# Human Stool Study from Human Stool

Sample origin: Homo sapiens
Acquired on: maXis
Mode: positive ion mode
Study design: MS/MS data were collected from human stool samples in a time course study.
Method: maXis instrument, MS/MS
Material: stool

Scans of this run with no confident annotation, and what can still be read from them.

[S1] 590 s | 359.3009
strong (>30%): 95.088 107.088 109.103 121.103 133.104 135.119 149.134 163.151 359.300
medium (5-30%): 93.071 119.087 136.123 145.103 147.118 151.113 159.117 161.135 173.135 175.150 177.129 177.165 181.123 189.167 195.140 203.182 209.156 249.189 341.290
Precursor loses H2O to 341.290. Small ions: 159.117 C12H15+.

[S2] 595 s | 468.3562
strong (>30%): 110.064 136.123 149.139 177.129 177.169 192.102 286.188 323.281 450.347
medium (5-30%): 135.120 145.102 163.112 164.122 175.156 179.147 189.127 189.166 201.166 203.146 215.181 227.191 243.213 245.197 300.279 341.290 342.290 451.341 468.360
Precursor loses H2O to 450.347. Small ions: 149.139 C5H17N4O+, 145.102 C11H13+.

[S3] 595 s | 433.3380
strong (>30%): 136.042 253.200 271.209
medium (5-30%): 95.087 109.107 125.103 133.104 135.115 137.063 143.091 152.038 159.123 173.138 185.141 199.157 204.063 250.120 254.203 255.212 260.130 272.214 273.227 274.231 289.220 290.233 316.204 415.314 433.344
Small ions: 159.123 C6H15N4O+, 143.091 C5H11N4O+.

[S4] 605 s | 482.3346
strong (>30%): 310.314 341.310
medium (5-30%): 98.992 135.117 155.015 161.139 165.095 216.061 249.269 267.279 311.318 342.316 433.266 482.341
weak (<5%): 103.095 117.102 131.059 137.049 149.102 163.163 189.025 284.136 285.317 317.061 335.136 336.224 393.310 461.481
Small ions: 161.139 C6H17N4O+, 135.117 C10H15+.

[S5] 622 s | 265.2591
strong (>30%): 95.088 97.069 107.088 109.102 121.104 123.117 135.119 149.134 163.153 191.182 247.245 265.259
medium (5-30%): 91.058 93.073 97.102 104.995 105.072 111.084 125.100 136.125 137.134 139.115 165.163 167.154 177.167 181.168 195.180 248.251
No confident match or formula.

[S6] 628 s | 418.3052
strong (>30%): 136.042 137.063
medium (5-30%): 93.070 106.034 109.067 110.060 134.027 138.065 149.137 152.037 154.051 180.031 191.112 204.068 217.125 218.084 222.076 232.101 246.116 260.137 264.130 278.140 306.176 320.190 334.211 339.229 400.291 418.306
Precursor loses H2O to 400.291. Small ions: 93.070 C7H9+.

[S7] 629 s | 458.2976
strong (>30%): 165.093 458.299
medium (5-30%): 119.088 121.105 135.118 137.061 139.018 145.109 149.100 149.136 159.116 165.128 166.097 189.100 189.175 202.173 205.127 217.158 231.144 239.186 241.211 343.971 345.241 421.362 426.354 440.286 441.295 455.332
Precursor loses H2O to 440.286. Small ions: 135.118 C10H15+.

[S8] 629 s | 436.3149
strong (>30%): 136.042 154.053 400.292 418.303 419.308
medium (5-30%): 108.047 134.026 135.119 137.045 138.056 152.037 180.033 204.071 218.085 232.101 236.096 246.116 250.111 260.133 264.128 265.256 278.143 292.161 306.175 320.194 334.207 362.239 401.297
Precursor loses H2O to 418.303, 2 H2O to 400.292.

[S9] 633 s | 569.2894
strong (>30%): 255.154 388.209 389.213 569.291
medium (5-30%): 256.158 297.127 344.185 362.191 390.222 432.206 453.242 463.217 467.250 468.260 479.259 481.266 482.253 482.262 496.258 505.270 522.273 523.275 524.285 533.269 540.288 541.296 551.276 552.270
Precursor loses H2O to 551.276, CO to 541.296. Tentative formulas, best first: C28H45N2O8S+ (91% of fragment height).

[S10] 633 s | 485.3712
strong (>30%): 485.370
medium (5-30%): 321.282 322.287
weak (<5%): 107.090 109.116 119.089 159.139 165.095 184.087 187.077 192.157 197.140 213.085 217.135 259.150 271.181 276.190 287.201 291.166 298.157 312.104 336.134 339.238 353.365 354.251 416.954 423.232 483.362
Small ions: 159.139 C9H19O2+.

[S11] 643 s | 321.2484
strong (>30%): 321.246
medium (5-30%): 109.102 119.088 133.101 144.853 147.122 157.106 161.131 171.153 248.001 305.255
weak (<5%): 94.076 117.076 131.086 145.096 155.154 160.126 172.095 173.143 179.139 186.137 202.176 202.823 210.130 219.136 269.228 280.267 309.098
Small ions: 155.154 C9H19N2+, 145.096 C6H13N2O2+, 109.102 C8H13+.

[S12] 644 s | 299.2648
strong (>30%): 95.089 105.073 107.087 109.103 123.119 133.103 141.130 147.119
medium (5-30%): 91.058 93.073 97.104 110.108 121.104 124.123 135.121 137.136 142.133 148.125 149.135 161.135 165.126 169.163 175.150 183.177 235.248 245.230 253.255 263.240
Precursor loses CH2O2 + H2O to 235.248.

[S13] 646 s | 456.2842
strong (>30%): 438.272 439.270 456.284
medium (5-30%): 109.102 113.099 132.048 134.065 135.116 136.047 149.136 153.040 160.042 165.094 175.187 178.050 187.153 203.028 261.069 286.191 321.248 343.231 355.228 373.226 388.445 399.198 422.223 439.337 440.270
Precursor loses H2O to 438.272. Small ions: 109.102 C8H13+.

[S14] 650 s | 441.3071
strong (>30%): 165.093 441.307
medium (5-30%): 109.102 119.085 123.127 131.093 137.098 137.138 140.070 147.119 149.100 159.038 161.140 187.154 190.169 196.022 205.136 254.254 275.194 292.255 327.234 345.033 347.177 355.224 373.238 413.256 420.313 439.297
Small ions: 161.140 C6H17N4O+, 109.102 C8H13+.

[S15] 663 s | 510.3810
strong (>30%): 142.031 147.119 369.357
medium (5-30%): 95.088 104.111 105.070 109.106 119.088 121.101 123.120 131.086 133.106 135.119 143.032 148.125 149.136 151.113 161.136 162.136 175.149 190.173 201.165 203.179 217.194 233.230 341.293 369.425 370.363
Small ions: 151.113 C10H15O+, 131.086 C10H11+, 121.101 C9H13+, 105.070 C8H9+.

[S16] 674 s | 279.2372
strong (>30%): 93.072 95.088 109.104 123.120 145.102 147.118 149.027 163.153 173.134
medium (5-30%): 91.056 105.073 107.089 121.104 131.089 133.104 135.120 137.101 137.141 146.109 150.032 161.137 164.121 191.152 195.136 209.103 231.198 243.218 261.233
No confident match or formula.

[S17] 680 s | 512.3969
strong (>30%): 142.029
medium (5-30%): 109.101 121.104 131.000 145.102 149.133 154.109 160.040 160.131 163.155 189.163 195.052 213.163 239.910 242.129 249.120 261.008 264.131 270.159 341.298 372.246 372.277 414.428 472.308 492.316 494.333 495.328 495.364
Small ions: 163.155 C6H19N4O+, 149.133 C11H17+, 109.101 C8H13+.

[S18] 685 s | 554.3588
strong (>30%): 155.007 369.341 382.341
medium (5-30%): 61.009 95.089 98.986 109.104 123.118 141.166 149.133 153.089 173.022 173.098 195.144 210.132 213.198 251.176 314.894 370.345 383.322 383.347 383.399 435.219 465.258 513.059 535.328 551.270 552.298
Small ions: 149.133 C11H17+.

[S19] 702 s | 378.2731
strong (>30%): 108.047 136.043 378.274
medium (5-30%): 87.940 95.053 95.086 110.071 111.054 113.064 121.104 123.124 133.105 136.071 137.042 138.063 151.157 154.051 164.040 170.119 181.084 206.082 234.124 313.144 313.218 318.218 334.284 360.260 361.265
Precursor loses H2O to 360.260, CO2 to 334.284. Small ions: 95.086 C7H11+.
